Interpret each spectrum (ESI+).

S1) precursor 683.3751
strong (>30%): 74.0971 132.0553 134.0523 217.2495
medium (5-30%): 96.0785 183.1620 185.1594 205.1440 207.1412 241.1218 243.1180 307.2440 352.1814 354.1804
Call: By mass alone: 132.0553 C7H6N3+, 74.0971 C4H12N+. No confident formula. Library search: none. tR 5.0 min.

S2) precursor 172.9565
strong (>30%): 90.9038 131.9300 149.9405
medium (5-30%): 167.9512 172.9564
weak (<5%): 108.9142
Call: Likely inorganic or metal-containing ion. tR 5.0 min.

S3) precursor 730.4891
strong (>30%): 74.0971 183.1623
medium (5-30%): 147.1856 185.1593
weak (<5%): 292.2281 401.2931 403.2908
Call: By mass alone: 74.0971 C4H12N+. Tentative formulas, best first: C42H68NO9+ (65% of fragment height); C39H72NO9S+ (73% of fragment height). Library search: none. tR 5.1 min.

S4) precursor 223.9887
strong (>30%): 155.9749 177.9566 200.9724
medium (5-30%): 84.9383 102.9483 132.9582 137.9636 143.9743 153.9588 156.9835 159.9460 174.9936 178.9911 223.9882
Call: Likely inorganic or metal-containing ion. tR 4.9 min.

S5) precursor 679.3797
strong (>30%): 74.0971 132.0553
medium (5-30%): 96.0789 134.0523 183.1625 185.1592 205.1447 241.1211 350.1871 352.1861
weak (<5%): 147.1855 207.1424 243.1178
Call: By mass alone: 132.0553 C7H6N3+, 74.0971 C4H12N+. No confident formula. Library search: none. tR 4.9 min.

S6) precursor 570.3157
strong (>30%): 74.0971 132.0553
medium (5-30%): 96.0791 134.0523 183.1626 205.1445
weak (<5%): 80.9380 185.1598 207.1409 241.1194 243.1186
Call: By mass alone: 132.0553 C7H6N3+, 74.0971 C4H12N+. No confident formula. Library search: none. tR 4.9 min.

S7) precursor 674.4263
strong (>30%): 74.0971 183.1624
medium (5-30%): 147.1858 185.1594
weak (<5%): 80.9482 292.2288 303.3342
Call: By mass alone: 74.0971 C4H12N+. Tentative formulas, best first: C38H60NO9+ (56% of fragment height). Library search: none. tR 5.0 min.

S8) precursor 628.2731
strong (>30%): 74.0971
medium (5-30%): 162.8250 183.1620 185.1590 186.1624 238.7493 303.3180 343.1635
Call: By mass alone: 74.0971 C4H12N+. Tentative formulas, best first: C26H47NO14P+ (71% of fragment height). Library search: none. tR 4.9 min.

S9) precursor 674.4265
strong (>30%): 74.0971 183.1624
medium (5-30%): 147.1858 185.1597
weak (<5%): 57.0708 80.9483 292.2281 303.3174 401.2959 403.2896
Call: By mass alone: 74.0971 C4H12N+. Tentative formulas, best first: C38H60NO9+ (57% of fragment height). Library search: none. tR 4.9 min.

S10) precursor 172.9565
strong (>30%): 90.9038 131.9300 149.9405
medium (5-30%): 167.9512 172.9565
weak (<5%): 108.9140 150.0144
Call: Likely inorganic or metal-containing ion. tR 4.9 min.

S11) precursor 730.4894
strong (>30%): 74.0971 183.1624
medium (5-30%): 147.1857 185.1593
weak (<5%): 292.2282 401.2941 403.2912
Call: By mass alone: 74.0971 C4H12N+. Tentative formulas, best first: C42H68NO9+ (66% of fragment height). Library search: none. tR 4.8 min.

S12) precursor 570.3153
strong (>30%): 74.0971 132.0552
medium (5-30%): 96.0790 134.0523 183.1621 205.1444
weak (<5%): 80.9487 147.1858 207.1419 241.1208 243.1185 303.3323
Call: By mass alone: 132.0552 C7H6N3+, 74.0971 C4H12N+. No confident formula. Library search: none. tR 4.8 min.

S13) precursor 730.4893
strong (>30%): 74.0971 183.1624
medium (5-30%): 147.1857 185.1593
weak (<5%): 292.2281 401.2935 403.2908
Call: By mass alone: 74.0971 C4H12N+. Tentative formulas, best first: C42H68NO9+ (65% of fragment height); C39H72NO9S+ (73% of fragment height). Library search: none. tR 4.9 min.

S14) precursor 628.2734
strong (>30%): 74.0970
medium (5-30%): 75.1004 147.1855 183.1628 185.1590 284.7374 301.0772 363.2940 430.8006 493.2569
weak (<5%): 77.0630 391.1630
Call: By mass alone: 74.0970 C4H12N+. Tentative formulas, best first: C31H43NNaO11+ (60% of fragment height). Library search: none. tR 5.0 min.

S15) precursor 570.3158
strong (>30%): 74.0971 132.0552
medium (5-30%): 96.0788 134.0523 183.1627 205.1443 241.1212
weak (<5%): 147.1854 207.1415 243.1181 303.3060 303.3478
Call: By mass alone: 132.0552 C7H6N3+, 74.0971 C4H12N+. No confident formula. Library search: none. tR 5.0 min.

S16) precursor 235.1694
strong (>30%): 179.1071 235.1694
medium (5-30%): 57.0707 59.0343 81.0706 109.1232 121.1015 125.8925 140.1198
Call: [M+H]+ of C15H22O2; a weak lead is 3,5-Ditert-butyl-4-hydroxybenzaldehyde, CC(C)(C)c1cc(C=O)cc(C(C)(C)C)c1O or something close to it. tR 4.8 min.
Fragment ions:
- 57.0707 = C4H9+
- 81.0706 = C6H9+
- 121.1015 = C9H13+
- 179.1071 = C11H15O2+ loss of C4H8
- 235.1694 = C15H23O2+ precursor
Possible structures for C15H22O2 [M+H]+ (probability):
- 3,5-Ditert-butyl-4-hydroxybenzaldehyde, CC(C)(C)c1cc(C=O)cc(C(C)(C)C)c1O: 0.43
- 3,5-Di-tert-butylsalicylaldehyde, CC(C)(C)c1cc(C=O)c(O)c(C(C)(C)C)c1: 0.06
- none of these: 0.51

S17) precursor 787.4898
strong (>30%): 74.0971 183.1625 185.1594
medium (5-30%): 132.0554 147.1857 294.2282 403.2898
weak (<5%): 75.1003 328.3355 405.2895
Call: By mass alone: 132.0554 C7H6N3+, 74.0971 C4H12N+. No confident formula. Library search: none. tR 4.8 min.

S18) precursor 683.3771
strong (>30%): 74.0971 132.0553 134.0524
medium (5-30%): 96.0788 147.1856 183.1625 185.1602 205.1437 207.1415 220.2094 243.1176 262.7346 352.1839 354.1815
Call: By mass alone: 132.0553 C7H6N3+, 74.0971 C4H12N+. No confident formula. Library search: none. tR 4.9 min.

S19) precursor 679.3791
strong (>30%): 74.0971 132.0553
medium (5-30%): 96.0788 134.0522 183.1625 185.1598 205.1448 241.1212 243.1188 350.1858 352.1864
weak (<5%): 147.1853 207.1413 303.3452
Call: By mass alone: 132.0553 C7H6N3+, 74.0971 C4H12N+. No confident formula. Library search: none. tR 4.8 min.

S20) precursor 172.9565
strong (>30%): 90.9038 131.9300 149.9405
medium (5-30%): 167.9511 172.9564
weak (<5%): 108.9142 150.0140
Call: Likely inorganic or metal-containing ion. tR 4.8 min.

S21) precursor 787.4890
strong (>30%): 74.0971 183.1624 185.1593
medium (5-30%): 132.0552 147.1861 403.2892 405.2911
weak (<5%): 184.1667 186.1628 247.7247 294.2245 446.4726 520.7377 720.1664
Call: By mass alone: 132.0552 C7H6N3+, 74.0971 C4H12N+. No confident formula. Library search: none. tR 5.0 min.

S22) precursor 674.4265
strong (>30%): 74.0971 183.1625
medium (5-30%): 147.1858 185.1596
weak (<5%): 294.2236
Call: By mass alone: 74.0971 C4H12N+. Tentative formulas, best first: C38H60NO9+ (61% of fragment height). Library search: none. tR 4.8 min.

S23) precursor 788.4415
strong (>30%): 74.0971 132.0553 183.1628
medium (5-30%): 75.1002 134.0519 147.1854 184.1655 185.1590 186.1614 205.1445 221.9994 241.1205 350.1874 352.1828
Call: By mass alone: 132.0553 C7H6N3+, 74.0971 C4H12N+. No confident formula. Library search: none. tR 5.0 min.

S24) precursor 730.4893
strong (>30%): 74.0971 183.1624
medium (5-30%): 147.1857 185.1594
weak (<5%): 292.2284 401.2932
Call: By mass alone: 74.0971 C4H12N+. Tentative formulas, best first: C42H68NO9+ (65% of fragment height); C39H72NO9S+ (73% of fragment height). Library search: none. tR 5.0 min.

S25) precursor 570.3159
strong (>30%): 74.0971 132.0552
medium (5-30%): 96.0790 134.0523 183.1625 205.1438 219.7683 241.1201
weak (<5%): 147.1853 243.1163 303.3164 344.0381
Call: By mass alone: 132.0552 C7H6N3+, 74.0971 C4H12N+. No confident formula. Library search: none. tR 4.8 min.

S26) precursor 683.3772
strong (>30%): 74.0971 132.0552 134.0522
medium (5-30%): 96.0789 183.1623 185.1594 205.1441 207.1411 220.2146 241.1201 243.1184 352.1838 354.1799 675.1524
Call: By mass alone: 132.0552 C7H6N3+, 74.0971 C4H12N+. No confident formula. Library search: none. tR 5.0 min.

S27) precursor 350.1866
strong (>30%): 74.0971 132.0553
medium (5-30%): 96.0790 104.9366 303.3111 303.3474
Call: By mass alone: 132.0553 C7H6N3+, 74.0971 C4H12N+. No confident formula. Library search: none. tR 4.8 min.

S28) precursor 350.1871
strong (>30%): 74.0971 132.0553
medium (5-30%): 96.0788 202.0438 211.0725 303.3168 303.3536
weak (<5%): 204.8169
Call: By mass alone: 132.0553 C7H6N3+, 74.0971 C4H12N+. Tentative formulas, best first: C21H24N3O2+ (51% of fragment height). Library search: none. tR 4.9 min.

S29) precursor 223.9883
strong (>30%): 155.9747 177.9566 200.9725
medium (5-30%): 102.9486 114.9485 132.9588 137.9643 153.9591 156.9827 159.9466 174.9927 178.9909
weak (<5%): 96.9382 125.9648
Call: Likely inorganic or metal-containing ion. tR 5.0 min.

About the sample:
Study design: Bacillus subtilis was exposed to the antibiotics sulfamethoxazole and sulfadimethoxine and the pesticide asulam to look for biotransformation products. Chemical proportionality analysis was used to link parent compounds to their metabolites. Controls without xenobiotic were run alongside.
Run type: blank
Project: ChemProp2-Xenobiotic Metabolism
Accession: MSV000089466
